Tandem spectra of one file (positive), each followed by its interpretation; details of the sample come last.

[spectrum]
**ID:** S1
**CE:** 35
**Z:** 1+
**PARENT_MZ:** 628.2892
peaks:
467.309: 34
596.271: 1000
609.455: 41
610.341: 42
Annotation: Unassigned. Retention time: 59.7 min.

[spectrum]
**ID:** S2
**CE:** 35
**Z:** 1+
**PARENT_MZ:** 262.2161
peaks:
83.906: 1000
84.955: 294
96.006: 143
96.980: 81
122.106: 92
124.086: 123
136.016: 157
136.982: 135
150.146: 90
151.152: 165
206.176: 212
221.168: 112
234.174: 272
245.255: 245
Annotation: Best ion formula, uncertain: C17H28NO+. This ion alone may not settle the call. Some main peaks are unassigned, so the spectrum may be mixed. Retention time: 62.5 min.

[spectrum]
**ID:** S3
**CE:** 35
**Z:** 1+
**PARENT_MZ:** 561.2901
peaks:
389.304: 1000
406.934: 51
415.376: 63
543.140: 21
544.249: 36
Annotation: Formula candidates: C27H45O12+ 0.60. Top candidate: [M+H]+ of C27H44O12. The spectrum may be mixed. Retention time: 58.5 min.

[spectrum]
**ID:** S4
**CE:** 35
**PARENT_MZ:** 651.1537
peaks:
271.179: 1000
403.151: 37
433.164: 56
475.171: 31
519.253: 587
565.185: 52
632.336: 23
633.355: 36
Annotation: Ion formula C29H31O17+; adduct and structure open. A better scan would help confirm this. Some main peaks are unassigned, so the spectrum may be mixed. Retention time: 61.4 min.

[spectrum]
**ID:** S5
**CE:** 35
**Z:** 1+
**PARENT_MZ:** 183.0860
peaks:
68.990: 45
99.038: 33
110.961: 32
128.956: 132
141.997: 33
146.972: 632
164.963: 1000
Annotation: Best ion formula, uncertain: C6H15O6+. A better scan would help confirm this. Some main peaks are unassigned, so the spectrum may be mixed. The spectrum may be mixed. Retention time: 58.1 min.

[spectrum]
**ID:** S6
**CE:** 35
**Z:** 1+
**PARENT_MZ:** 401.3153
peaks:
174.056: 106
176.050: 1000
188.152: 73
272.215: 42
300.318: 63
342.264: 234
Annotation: Formula candidates: C25H41N2O2+ 0.26. Retention time: 60.1 min.

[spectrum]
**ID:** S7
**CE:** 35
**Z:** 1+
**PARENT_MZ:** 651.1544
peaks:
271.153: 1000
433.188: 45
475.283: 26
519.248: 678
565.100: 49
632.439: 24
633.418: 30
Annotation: Ion formula C29H31O17+; adduct and structure open. A better scan would help confirm this. (p = 0.98). Retention time: 59.2 min.
Peak assignments: 271.153 C14H23O5+; 565.100 C28H21O13+

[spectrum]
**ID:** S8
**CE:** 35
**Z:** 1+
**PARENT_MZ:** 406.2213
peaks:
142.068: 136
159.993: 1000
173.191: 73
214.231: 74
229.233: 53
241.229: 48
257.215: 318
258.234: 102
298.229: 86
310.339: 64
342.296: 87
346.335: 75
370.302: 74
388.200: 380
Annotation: Best ion formula, uncertain: C22H32NO6+. A better scan would help confirm this. Some main peaks are unassigned, so the spectrum may be mixed. Retention time: 63.0 min.

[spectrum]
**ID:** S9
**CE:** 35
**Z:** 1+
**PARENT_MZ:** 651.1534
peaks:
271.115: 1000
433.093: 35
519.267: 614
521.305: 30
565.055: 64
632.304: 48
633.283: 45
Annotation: Ion formula C29H31O17+; adduct and structure open. A better scan would help confirm this. Some main peaks are unassigned, so the spectrum may be mixed. Retention time: 60.8 min.

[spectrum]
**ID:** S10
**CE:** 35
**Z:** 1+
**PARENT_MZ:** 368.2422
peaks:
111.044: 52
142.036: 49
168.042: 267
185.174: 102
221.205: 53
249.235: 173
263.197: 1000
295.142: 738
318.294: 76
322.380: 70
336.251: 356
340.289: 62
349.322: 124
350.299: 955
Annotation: Best ion formula, uncertain: C20H34NO5+. A better scan would help confirm this. Some main peaks are unassigned, so the spectrum may be mixed. Retention time: 59.0 min.

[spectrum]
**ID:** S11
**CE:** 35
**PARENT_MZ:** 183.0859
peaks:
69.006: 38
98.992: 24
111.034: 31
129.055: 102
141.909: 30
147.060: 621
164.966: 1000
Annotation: Best ion formula, uncertain: C6H15O6+. Some main peaks are unassigned, so the spectrum may be mixed. The spectrum may be mixed. Retention time: 58.1 min.

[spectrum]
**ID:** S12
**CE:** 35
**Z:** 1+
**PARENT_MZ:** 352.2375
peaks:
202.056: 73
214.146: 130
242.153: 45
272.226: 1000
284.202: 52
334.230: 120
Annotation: Formula candidates: C22H30N3O+ 0.86. Top candidate: [M+H]+ of C22H29N3O. Under C22H30N3O+: fragment formulas: 284.202 C19H26NO+, 242.153 C16H20NO+. Retention time: 63.3 min.

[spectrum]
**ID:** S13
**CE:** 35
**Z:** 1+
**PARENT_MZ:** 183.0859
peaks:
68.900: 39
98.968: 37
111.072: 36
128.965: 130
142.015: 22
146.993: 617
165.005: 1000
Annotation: Best ion formula, uncertain: C6H15O6+. A better scan would help confirm this. Some main peaks are unassigned, so the spectrum may be mixed. Retention time: 59.9 min.

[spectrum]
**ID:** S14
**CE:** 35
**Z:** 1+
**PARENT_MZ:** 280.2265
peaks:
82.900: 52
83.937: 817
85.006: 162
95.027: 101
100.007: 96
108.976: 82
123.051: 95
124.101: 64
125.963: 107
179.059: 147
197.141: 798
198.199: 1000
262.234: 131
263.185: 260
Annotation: Best ion formula, uncertain: C17H30NO2+. (p = 0.58). Retention time: 61.9 min.

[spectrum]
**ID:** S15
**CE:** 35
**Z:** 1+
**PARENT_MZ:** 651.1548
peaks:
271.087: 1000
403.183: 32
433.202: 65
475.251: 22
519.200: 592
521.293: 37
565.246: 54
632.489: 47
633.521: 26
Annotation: Ion formula C29H31O17+; adduct and structure open. A better scan would help confirm this. Some main peaks are unassigned, so the spectrum may be mixed. Retention time: 59.4 min.

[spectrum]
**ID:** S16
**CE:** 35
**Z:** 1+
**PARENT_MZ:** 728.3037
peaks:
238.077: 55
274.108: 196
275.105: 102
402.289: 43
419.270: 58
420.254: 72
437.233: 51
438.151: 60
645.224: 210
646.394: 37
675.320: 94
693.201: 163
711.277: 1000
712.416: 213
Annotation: Precursor loses NH3 to 711.277. Retention time: 61.6 min.

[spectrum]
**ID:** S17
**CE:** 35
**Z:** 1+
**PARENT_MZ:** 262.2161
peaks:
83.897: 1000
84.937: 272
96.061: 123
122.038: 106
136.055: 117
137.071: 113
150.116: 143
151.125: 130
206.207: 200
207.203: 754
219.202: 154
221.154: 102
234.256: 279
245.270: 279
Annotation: Best ion formula, uncertain: C17H28NO+. This ion alone may not settle the call. Some main peaks are unassigned, so the spectrum may be mixed. Retention time: 62.5 min.

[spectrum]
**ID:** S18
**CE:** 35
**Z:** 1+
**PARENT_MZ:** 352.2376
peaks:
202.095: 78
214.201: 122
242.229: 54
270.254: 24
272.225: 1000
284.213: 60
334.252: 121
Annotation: Formula candidates: C22H30N3O+ 0.24. Retention time: 63.3 min.

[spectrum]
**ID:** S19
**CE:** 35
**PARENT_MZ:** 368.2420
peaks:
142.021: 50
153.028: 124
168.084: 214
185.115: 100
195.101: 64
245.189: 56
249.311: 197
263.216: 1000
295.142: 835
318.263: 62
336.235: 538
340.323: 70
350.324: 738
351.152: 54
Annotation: Best ion formula, uncertain: C20H34NO5+. A better scan would help confirm this. Some main peaks are unassigned, so the spectrum may be mixed. The spectrum may be mixed. Retention time: 58.9 min.

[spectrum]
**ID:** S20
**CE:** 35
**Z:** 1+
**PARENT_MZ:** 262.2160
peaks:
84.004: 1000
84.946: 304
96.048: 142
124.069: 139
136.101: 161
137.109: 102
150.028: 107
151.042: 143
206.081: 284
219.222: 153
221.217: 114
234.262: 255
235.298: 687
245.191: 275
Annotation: Best ion formula, uncertain: C17H28NO+. This ion alone may not settle the call. Some main peaks are unassigned, so the spectrum may be mixed. Retention time: 62.6 min.

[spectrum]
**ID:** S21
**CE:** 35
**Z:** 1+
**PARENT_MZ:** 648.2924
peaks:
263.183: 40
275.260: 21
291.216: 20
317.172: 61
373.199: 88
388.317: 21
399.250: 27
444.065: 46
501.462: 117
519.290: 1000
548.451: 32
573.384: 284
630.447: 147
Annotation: Tentatively LTC4, CCCCCC=CCC=CC=CC=CC(SCC(NC(=O)CCC(N)C(=O)O)C(=O)NCC(=O)O)C(O)CCCC(=O)O or a related isomer (C30H47N3O9S, [M+Na]+). (p = 0.62). Retention time: 59.5 min.
Possible structures for C30H47N3O9S [M+Na]+ (probability): 0.62 LTC4, CCCCCC=CCC=CC=CC=CC(SCC(NC(=O)CCC(N)C(=O)O)C(=O)NCC(=O)O)C(O)CCCC(=O)O; 0.38 not listed
Peak assignments: 519.290 C28H43N2O5S+

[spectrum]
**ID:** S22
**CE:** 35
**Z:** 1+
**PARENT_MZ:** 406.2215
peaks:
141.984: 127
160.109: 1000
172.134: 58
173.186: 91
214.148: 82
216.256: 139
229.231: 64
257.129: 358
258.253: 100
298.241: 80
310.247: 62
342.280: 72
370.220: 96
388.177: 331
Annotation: Best ion formula, uncertain: C22H32NO6+. A better scan would help confirm this. (p = 0.83). Retention time: 63.1 min.
Peak assignments: 172.134 C9H18NO2+

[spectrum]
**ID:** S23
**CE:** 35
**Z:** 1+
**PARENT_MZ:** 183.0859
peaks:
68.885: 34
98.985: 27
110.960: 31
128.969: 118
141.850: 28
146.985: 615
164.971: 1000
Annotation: Best ion formula, uncertain: C6H15O6+. Some main peaks are unassigned, so the spectrum may be mixed. The spectrum may be mixed. Retention time: 59.8 min.

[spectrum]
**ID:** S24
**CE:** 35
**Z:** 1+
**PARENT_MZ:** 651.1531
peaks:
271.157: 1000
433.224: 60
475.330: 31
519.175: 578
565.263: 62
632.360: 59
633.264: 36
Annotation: Ion formula C29H31O17+; adduct and structure open. A better scan would help confirm this. Some main peaks are unassigned, so the spectrum may be mixed. Retention time: 60.9 min.

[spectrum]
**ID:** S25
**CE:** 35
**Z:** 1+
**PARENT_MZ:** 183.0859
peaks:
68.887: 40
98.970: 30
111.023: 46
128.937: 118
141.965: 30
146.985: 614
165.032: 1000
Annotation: Best ion formula, uncertain: C6H15O6+. A better scan would help confirm this. Some main peaks are unassigned, so the spectrum may be mixed. Retention time: 58.7 min.

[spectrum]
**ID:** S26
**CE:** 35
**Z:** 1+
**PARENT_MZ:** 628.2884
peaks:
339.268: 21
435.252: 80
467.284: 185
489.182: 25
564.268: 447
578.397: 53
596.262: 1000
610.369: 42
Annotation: Formula candidates: C30H47NO11P+ 0.47. Precursor loses CH4O to 596.262. Retention time: 63.0 min.

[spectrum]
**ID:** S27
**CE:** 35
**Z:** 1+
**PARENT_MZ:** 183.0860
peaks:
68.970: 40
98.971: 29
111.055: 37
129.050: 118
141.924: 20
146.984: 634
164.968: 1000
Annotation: Best ion formula, uncertain: C6H15O6+. Some main peaks are unassigned, so the spectrum may be mixed. The spectrum may be mixed. Retention time: 58.7 min.

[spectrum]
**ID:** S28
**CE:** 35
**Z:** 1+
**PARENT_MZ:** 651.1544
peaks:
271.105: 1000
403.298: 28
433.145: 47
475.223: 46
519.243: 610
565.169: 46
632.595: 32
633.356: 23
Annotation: Formula candidates: C35H33FKN2O3S2+ 0.13. Retention time: 63.5 min.

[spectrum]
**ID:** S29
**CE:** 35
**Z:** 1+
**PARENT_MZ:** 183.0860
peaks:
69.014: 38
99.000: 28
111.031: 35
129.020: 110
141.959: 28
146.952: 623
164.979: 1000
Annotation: Best ion formula, uncertain: C6H15O6+. Some main peaks are unassigned, so the spectrum may be mixed. Retention time: 60.5 min.

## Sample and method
Listed for the study as a whole: Petroselinum crispum, blank sample
MS platform: LTQ-FT (Thermo Fisher Scientific)
Sample: treatment: cultivation shelf grown; organism: Petroselinum crispum; cultivar: Paramount; tissue: root
Title: LC-MS analysis of parsley
